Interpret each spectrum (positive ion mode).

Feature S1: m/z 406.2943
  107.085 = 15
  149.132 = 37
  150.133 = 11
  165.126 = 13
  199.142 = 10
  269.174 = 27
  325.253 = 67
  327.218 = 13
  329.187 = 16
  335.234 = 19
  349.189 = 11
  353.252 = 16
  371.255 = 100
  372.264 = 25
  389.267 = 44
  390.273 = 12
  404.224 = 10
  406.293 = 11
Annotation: Tentatively 3,12-Diketocholanic acid, CC(CCC(=O)O)C1CCC2C3CCC4CC(=O)CCC4(C)C3CC(=O)C12C (C24H36O4, [M+NH4]+). Observed at 5.2 min.
Annotated peaks: m/z 406.293 C24H40NO4+ (precursor) | m/z 390.273 C24H38O4+• | m/z 389.267 C24H37O4+ (loss of NH3) | m/z 372.264 C24H36O3+• | m/z 371.255 C24H35O3+ (loss of H2O + NH3) | m/z 335.234 C24H31O+ (loss of H9NO3) | m/z 327.218 C21H29NO2+• | m/z 325.253 C23H33O+ (loss of CH7NO3) | m/z 269.174 C15H25O4+ (loss of C9H15N) | m/z 149.132 C11H17+ | m/z 107.085 C8H11+
Possible structures for C24H36O4 [M+NH4]+ (probability): 3,12-Diketocholanic acid, CC(CCC(=O)O)C1CCC2C3CCC4CC(=O)CCC4(C)C3CC(=O)C12C, p=0.65 | 3,7-Diketocholanic acid, CC(CCC(=O)O)C1CCC2C3C(=O)CC4CC(=O)CCC4(C)C3CCC12C, p=0.05 | 7,12-Dioxo-5beta-cholan-24-oic acid, CC(CCC(=O)O)C1CCC2C3C(=O)CC4CCCCC4(C)C3CC(=O)C12C, p=0.04 | none of these, p=0.26

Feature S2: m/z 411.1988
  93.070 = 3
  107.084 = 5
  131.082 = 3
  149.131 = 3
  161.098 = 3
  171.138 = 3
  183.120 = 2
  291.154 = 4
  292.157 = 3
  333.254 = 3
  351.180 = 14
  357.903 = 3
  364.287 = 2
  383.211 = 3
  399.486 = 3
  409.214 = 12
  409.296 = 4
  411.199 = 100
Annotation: Best ion formula, uncertain: C19H32NaO8+. Observed at 5.2 min.

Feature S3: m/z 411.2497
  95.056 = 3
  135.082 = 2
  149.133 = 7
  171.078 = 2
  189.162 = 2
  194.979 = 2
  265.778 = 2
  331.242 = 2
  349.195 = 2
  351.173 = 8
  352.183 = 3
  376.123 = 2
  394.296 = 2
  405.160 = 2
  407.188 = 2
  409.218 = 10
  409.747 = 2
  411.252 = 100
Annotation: Best ion formula, uncertain: C24H36NaO4+. A better scan would help confirm this. Observed at 5.2 min.

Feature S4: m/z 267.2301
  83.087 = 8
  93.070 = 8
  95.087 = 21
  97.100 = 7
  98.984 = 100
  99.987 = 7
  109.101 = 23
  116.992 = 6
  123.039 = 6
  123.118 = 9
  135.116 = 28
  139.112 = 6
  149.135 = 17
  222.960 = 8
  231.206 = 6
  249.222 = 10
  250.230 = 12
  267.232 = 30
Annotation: Best ion formula, uncertain: C17H31O2+. Much of the strong signal is not assigned to this ion. Observed at 5.3 min.

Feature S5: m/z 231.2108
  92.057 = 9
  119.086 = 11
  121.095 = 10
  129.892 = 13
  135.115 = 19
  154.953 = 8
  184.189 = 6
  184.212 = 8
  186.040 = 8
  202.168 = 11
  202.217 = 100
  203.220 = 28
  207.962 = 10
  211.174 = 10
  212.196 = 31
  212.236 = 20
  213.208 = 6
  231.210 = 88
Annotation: Best ion formula, uncertain: C17H27+. A better scan would help confirm this. Observed at 5.3 min.

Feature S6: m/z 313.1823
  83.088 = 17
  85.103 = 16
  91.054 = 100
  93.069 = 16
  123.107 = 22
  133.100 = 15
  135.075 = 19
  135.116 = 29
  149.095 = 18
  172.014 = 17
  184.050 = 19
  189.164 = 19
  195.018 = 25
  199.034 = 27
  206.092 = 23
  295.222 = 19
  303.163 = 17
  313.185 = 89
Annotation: Best ion formula, uncertain: C17H29O3S+. A better scan would help confirm this. Much of the strong signal is not assigned to this ion. Observed at 5.3 min.

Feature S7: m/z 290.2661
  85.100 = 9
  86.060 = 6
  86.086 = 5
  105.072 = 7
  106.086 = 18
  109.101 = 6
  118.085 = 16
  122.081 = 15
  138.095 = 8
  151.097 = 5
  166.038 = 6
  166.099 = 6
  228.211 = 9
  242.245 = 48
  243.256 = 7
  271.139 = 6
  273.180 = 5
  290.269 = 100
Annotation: By mass alone: 118.085 C5H12NO2+, 86.060 C4H8NO+. No confident formula. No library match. Observed at 5.3 min.

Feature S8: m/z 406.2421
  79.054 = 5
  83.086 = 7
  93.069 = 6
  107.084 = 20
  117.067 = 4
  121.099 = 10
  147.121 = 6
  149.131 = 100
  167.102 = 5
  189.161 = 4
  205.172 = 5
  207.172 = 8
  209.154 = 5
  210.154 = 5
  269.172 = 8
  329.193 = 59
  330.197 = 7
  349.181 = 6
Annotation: Best ion formula, uncertain: C19H36NO8+. A better scan would help confirm this. Observed at 5.3 min.

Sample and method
Species: Homo sapiens
Instrument: maXis
Preparation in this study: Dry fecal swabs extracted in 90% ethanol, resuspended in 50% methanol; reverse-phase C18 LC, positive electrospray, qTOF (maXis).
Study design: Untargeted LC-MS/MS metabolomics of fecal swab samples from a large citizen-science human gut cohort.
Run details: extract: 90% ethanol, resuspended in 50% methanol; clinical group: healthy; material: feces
Study: AmericanGut3K dataset
Tags: Fecal
